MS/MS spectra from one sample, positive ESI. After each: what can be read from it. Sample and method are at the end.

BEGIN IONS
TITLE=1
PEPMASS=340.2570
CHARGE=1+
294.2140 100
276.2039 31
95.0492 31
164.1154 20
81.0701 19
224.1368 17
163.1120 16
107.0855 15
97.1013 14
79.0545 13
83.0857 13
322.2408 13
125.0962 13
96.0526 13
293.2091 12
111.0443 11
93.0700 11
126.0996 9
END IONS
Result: Ion formula C20H35O4+; adduct and structure open. What was isolated is the M+1 isotope of that ion. RT 12.8 min.

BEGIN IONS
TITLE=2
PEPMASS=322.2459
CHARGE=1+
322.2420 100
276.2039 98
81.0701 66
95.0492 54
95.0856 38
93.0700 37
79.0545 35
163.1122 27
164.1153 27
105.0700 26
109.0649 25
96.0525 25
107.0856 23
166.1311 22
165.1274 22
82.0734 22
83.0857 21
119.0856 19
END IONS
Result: Likely formula C20H32O3 ([M+H]+, ion C20H33O3+). What was isolated is the M+1 isotope of that ion. RT 12.8 min.

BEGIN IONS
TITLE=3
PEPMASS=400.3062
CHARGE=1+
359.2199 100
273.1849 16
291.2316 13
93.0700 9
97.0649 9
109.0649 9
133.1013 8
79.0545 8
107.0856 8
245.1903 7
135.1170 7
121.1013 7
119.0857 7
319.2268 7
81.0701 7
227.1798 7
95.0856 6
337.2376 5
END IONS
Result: Likely formula C22H38O5 ([M+NH4]+, ion C22H42NO5+). Some main peaks are unassigned, so the spectrum may be mixed. RT 12.8 min.

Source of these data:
Source given for the study: Solanum lycopersicum
Acquired on: Q Exactive
Preparation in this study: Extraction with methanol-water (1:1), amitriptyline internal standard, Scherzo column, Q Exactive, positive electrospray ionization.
Run details: material: soil; extract: methanol-water (1:1); method: Scherzo column, positive ESI, Q Exactive
Title: Tomato Endophyte Positive Mode
MassIVE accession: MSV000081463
